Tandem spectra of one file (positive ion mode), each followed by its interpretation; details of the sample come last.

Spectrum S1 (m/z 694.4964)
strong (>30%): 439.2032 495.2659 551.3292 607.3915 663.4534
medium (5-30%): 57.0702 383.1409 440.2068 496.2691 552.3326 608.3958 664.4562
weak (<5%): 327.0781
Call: Ranked ion formulas (unconfirmed): C43H69NO4P+ (score 0.23, explains 69%). Precursor loses CH5N to 663.4534. Fragments with one fitting formula: 57.0702 C4H9+. tR 11.3 min.

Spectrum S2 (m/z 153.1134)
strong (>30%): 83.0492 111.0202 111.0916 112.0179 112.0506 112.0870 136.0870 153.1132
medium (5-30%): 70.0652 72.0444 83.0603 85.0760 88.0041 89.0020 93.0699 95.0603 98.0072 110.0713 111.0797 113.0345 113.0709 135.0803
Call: Composition C7H13N4+; not identified further. tR 11.2 min.

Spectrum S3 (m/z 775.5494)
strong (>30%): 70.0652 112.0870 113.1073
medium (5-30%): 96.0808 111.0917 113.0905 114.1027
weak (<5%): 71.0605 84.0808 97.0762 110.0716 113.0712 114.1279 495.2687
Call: Fragments with one fitting formula: 114.1027 C5H12N3+, 113.1073 C6H13N2+, 112.0870 C5H10N3+, 111.0917 C6H11N2+, 96.0808 C6H10N+, 70.0652 C4H8N+. tR 11.4 min.

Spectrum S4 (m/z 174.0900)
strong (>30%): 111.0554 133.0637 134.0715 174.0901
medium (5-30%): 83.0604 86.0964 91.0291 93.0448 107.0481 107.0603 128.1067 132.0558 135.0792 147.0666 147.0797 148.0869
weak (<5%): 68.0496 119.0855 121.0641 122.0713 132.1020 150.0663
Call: Fragments with one fitting formula: 147.0666 C7H7N4+, 134.0715 C7H8N3+, 132.0558 C7H6N3+, 107.0603 C6H7N2+, 86.0964 C5H12N+. tR 11.3 min.

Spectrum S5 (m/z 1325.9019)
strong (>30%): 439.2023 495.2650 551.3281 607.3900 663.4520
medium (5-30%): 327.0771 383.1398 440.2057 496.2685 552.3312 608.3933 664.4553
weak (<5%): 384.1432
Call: Likely Tris(2,4-di-tert-butylphenyl)phosphate, CC(C)(C)c1ccc(OP(=O)(Oc2ccc(C(C)(C)C)cc2C(C)(C)C)Oc2ccc(C(C)(C)C)cc2C(C)(C)C)c(C(C)(C)C)c1 (C42H63O4P, [2M+H]+). Likely class: Organic phosphoric acids and derivatives. Another ion of the same compound would help confirm this. Estimated probability 0.75. tR 11.2 min.
Peaks:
  327.0771 = C18H16O4P+

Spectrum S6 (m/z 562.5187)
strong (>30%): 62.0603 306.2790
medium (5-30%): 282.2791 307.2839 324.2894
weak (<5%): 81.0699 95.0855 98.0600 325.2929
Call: Ion C36H68NO3+, likely [M+H]+ of C36H67NO3; structure open. Estimated probability 0.78. tR 11.3 min.
Peaks:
  324.2894 = C20H38NO2+
  306.2790 = C20H36NO+
  282.2791 = C18H36NO+
  62.0603 = C2H8NO+
Structure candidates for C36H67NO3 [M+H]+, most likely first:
  CCCCCC=CCC=CCCCCCCCC(=O)NCCOC(=O)CCCCCCCCCCCCCCC (in silico) 0.15
  N-hexadecanoyl-N-(2-hydroxyethyl)octadeca-9,12-dienamide, CCCCCC=CCC=CCCCCCCCC(=O)N(CCO)C(=O)CCCCCCCCCCCCCCC 0.07
  2-(hexadecanoylamino)ethyl (9Z,12Z)-octadeca-9,12-dienoate, CCCCCC=CCC=CCCCCCCCC(=O)OCCNC(=O)CCCCCCCCCCCCCCC 0.06
  not listed 0.72

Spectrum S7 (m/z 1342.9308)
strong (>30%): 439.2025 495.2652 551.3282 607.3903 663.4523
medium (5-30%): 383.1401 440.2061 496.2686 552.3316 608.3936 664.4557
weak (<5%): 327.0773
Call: Best ion formula, uncertain: C84H130NO8P2+. Another ion of the same compound would help confirm this. tR 11.2 min.

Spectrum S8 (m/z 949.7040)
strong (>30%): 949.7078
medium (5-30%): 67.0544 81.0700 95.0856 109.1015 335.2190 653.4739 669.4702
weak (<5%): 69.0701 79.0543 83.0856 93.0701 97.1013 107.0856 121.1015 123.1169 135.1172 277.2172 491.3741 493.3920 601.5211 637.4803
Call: Fragments with one fitting formula: 135.1172 C10H15+, 123.1169 C9H15+, 109.1015 C8H13+, 107.0856 C8H11+, 97.1013 C7H13+, 95.0856 C7H11+, 93.0701 C7H9+, 83.0856 C6H11+, 81.0700 C6H9+, 79.0543 C6H7+, 69.0701 C5H9+, 67.0544 C5H7+. tR 11.2 min.

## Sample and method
Sample origin: Alternaria
Instrument: Q Exactive
Study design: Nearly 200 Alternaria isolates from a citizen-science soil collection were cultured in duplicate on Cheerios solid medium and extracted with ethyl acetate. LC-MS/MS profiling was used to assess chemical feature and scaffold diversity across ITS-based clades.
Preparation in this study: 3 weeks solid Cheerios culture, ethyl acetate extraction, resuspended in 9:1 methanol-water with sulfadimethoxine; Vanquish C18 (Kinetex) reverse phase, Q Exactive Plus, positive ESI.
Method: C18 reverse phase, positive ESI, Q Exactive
Extract: ethyl acetate
Time: 3 weeks
Material: fungal culture extract
Dataset: Chemical and Genetic Fungal Diversity
Keywords: LCMS, ALTERNARIA
Repository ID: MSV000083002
